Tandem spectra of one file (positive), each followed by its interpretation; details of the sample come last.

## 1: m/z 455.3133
strong (>30%): 455.3130 [C27H44NaO4+ (precursor)] 414.2701 413.2675 [C24H38NaO4+ loss of C3H6]
medium (5-30%): 275.9096 185.1324 [C14H17+] 178.0305 149.0958 [C10H13O+] 121.1010 [C9H13+] 109.1014 [C8H13+] 95.0857 [C7H11+] 93.0698 [C7H9+] 81.0701 [C6H9+]
weak (<5%): 63.9562
Best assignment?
Tentative composition C27H44NaO4+. A better scan would help confirm this. RT 5.5 min.
Ranked candidates for C27H44O4 [M+Na]+: Calcitetrol, C=C1C(=CC=C2CCCC3(C)C2CCC3C(C)CCC(O)C(C)(C)O)CC(O)CC1O (0.21) | not listed (0.79)

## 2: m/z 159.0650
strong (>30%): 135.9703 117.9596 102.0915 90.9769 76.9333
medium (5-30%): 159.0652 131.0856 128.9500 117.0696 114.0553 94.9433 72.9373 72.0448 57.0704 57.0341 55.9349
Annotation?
Reads as inorganic or metal-containing ion. A better scan would help confirm this. RT 5.5 min.

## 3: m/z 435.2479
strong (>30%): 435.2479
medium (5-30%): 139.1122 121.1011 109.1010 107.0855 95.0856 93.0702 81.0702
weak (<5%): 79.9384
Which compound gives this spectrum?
Small ions: 139.1122 C9H15O+, 121.1011 C9H13+, 109.1010 C8H13+, 107.0855 C8H11+, 95.0856 C7H11+, 93.0702 C7H9+, 81.0702 C6H9+. Ranked ion formulas (unconfirmed): C23H35N2O6+ (91% of fragment height). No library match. RT 5.5 min.

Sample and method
Organism: Rattus norvegicus
Instrument: Q Exactive
Study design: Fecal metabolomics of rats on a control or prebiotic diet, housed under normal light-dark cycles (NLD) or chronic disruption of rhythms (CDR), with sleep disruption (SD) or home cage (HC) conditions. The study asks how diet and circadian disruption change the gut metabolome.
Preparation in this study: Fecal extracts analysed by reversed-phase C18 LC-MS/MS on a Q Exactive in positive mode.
Setting: chronic disruption of rhythms
Treatment: prebiotic diet
Material: feces
Project: ONR Primary - Rat - fecal
